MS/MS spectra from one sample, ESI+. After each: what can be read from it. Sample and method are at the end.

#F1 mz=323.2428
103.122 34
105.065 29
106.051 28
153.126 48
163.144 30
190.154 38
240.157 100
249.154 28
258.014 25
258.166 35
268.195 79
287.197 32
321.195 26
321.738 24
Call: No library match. No confident formula. By mass alone: 103.122 C5H15N2+. Eluted at 5.0 min.

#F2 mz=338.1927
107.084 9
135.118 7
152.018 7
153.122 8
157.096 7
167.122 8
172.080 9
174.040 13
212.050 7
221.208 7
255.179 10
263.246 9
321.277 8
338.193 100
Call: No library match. No confident formula. By mass alone: 135.118 C10H15+. Eluted at 4.8 min.

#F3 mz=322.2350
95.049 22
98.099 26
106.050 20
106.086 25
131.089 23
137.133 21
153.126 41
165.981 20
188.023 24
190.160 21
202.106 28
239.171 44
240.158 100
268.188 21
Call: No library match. No confident formula. By mass alone: 137.133 C10H17+, 106.086 C4H12NO2+, 106.050 C3H8NO3+. Eluted at 4.9 min.

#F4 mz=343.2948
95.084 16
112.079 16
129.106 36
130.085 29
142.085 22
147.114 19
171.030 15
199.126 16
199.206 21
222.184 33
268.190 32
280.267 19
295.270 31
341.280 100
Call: Best ion formula, uncertain: C19H39N2O3+. A better scan would help confirm this. Much of the strong signal is not assigned to this ion. Eluted at 5.0 min.

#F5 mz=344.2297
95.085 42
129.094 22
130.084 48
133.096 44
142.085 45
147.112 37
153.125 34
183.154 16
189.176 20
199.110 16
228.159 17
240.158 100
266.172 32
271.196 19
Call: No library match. No confident formula. By mass alone: 147.112 C6H15N2O2+, 133.096 C5H13N2O2+, 95.085 C7H11+. Eluted at 4.9 min.

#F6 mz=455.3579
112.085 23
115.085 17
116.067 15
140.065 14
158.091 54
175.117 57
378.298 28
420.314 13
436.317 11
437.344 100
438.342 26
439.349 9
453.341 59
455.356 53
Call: Best ion formula, uncertain: C24H47N4O4+. A better scan would help confirm this. Eluted at 5.1 min.

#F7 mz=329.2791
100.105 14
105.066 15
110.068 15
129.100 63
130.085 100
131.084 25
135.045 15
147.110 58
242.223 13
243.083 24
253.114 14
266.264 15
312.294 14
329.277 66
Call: Likely Lys-C12:0, CCCCCCCCCCCC(=O)NC(CCCCN)C(=O)O or a close isomer (C18H36N2O3, [M+H]+). Eluted at 4.8 min.

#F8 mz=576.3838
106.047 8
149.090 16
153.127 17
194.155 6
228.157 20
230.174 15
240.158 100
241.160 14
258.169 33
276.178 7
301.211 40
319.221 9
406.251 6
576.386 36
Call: Best ion formula, uncertain: C28H54N3O9+. (p = 0.70). Eluted at 4.9 min.
Peak assignments: 153.127: C10H17O+; 194.155: C12H20NO+; 228.157: C12H22NO3+; 230.174: C12H24NO3+; 240.158: C13H22NO3+; 258.169: C13H24NO4+; 276.178: C13H26NO5+; 301.211: C15H29N2O4+; 319.221: C15H31N2O5+; 406.251: C18H36N3O7+; 576.386: C28H54N3O9+ (precursor)

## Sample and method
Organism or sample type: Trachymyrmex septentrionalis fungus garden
MS platform: maXis
Study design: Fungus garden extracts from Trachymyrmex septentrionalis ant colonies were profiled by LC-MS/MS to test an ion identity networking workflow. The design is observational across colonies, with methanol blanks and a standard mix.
Run details: method: reverse phase C18, ESI positive, maXis Q-TOF; extract: dichloromethane-methanol 2:1; material: fungus garden; latitude and longitude as deposited: 34.92 N, 79.35 W
Project: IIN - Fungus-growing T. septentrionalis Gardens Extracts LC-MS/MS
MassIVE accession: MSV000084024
